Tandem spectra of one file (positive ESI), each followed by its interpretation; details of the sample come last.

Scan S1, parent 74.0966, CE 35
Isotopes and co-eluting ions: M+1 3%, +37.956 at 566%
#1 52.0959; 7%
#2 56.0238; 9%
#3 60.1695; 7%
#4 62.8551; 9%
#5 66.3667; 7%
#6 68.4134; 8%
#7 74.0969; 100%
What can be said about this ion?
Tentative composition C4H12N+. A better scan would help confirm this. Observed at 4.1 min.

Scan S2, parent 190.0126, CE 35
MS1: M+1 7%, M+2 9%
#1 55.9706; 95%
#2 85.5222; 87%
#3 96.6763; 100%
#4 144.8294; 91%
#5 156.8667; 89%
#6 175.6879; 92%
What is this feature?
Composition C5H5KN5O+; not identified further. Another ion of the same compound would help confirm this. Much of the strong signal is not assigned to this ion. Observed at 4.1 min.

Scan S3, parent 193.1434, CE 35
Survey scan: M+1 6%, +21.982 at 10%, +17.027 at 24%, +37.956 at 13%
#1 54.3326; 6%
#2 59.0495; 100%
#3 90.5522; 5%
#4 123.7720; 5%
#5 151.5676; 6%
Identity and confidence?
Ion C9H21O4+, likely [M+H]+ of C9H20O4; structure open. A better scan would help confirm this. (p = 0.91). Observed at 4.1 min.
Assigned peaks: m/z 59.0495 C3H7O+
Candidates for C9H20O4 [M+H]+, with the chance of each: 2-[2-(2-hydroxypropoxy)propoxy]propan-1-ol, CC(O)COC(C)COC(C)CO, p=0.13; 3-[3-(3-hydroxypropoxy)propoxy]propan-1-ol, OCCCOCCCOCCCO, p=0.09; 1-[2-(2-hydroxypropoxy)propoxy]propan-2-ol, CC(O)COCC(C)OCC(C)O, p=0.03; not listed, p=0.75

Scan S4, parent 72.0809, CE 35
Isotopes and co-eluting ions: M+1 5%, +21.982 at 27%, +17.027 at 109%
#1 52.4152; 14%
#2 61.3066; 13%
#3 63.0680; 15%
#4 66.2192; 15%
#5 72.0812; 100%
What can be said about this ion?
Tentative composition C4H10N+. May be an in-source fragment. Observed at 4.1 min.

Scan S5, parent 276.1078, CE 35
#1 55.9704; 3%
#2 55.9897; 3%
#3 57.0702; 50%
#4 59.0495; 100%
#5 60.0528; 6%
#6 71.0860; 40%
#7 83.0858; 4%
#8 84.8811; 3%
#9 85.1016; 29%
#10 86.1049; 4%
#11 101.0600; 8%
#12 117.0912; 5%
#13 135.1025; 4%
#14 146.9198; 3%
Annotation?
Tentative composition C11H18NO7+. (p = 0.77) The spectrum may be mixed. Observed at 4.1 min.
Assigned peaks: m/z 57.0702 C4H9+; m/z 59.0495 C3H7O+; m/z 71.0860 C5H11+; m/z 83.0858 C6H11+; m/z 85.1016 C6H13+; m/z 101.0600 C5H9O2+; m/z 117.0912 C6H13O2+

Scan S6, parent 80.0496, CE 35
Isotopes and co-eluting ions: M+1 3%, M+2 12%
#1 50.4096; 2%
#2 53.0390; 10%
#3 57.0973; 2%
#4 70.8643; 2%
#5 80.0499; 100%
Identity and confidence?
Composition C5H6N+; not identified further. A better scan would help confirm this. (p = 0.97). Observed at 4.2 min.
Assigned peaks: m/z 53.0390 C4H5+; m/z 80.0499 C5H6N+ precursor

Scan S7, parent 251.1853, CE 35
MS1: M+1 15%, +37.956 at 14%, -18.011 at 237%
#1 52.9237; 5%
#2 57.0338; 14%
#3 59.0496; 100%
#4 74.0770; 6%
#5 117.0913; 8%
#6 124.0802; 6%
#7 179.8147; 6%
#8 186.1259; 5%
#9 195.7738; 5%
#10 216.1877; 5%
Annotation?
[M+H]+ of C12H26O5; a weak lead is Tetrapropylene glycol, CC(O)COC(C)COC(C)COC(C)CO or something close to it. (p = 0.51). Observed at 4.2 min.
Assigned peaks: m/z 57.0338 C3H5O+; m/z 59.0496 C3H7O+; m/z 117.0913 C6H13O2+
Candidates for C12H26O5 [M+H]+, with the chance of each: Tetrapropylene glycol, CC(O)COC(C)COC(C)COC(C)CO, p=0.37; CC(O)COCC(C)OC(C)COCC(C)O, p=0.07; 1-[2-[2-(2-hydroxypropoxy)propoxy]propoxy]propan-2-ol, CC(O)COCC(C)OCC(C)OCC(C)O, p=0.06; 3-[3-[3-(3-hydroxypropoxy)propoxy]propoxy]propan-1-ol, OCCCOCCCOCCCOCCCO, p=0.04; not listed, p=0.46

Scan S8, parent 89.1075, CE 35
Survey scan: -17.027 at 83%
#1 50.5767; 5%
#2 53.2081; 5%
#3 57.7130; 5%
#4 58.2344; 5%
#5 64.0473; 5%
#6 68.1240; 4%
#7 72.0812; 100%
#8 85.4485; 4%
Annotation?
Ion C4H13N2+, likely [M+H]+ of C4H12N2; structure open. Class: Organonitrogen compounds. A better scan would help confirm this. (p = 0.78). Observed at 4.2 min.
Assigned peaks: m/z 72.0812 C4H10N+
Candidates for C4H12N2 [M+H]+, with the chance of each: Putrescine, NCCCCN, p=0.33; 1,1-Dimethylethylenediamine, CN(C)CCN, p=0.05; N-Ethylethylenediamine, CCNCCN, p=0.04; not listed, p=0.58

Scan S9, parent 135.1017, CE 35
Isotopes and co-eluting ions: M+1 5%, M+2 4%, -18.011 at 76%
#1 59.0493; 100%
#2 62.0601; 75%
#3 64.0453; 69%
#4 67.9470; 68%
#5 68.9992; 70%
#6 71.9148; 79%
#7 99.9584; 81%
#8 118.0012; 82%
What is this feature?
Ion C6H15O3+, likely [M+H]+ of C6H14O3; structure open. Much of the strong signal is not assigned to this ion. Observed at 4.2 min.

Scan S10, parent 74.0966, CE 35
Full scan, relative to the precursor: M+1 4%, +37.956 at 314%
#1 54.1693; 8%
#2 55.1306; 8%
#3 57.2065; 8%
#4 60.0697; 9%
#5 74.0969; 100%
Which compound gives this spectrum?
Tentative composition C4H12N+. A better scan would help confirm this. Observed at 4.2 min.

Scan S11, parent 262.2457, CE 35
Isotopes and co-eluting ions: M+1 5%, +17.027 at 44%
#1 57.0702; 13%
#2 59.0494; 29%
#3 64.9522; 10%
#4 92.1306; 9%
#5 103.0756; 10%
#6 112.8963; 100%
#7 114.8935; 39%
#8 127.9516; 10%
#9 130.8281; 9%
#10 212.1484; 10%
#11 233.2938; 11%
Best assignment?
Composition C15H33O3+; not identified further. What was isolated is the M+1 isotope of that ion. Observed at 4.2 min.

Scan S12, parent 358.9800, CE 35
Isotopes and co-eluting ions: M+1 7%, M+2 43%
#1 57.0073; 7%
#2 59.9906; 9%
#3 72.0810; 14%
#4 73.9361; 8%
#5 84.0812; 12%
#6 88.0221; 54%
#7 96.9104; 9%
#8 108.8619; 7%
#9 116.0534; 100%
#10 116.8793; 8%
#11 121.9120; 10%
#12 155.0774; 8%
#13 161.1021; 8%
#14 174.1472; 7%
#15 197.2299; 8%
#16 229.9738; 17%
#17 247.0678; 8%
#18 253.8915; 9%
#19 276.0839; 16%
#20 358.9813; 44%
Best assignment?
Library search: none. No confident formula. Observed at 4.2 min.

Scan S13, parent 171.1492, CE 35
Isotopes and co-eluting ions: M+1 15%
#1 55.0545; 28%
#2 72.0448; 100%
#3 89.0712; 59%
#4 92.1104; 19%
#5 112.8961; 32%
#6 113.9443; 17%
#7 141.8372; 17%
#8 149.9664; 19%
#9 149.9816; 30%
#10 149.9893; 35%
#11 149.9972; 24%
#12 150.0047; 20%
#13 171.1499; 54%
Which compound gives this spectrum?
Composition C9H19N2O+; not identified further. A better scan would help confirm this. Observed at 4.2 min.

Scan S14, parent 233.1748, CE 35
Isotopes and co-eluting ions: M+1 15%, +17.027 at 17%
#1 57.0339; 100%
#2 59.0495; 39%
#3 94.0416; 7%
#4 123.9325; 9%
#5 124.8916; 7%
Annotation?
Tentative composition C12H25O4+. (p = 0.71). Observed at 4.2 min.
Assigned peaks: m/z 57.0339 C3H5O+; m/z 59.0495 C3H7O+
Candidates, with the chance of each: 3-[3-(3-prop-2-enoxypropoxy)propoxy]propan-1-ol, C=CCOCCCOCCCOCCCO as [M+H]+, p=0.15; Tetrapropylene glycol, CC(O)COC(C)COC(C)COC(C)CO as [M+H-H2O]+, p=0.04; not listed, p=0.81

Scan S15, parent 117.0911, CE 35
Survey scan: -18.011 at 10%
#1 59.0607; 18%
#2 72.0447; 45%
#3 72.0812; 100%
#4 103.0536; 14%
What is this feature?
Tentative composition C6H13O2+. May be an in-source fragment. Much of the strong signal is not assigned to this ion. Observed at 4.2 min.

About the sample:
Organism or sample type: Vibrio cholerae
Instrument: Thermo Fusion Orbitrap
Study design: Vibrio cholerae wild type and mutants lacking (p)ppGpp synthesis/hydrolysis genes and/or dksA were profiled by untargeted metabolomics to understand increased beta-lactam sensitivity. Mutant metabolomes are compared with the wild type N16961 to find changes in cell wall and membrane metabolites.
Strain: N16961 background
Material: bacterial cells
Method: hilic pos
Sample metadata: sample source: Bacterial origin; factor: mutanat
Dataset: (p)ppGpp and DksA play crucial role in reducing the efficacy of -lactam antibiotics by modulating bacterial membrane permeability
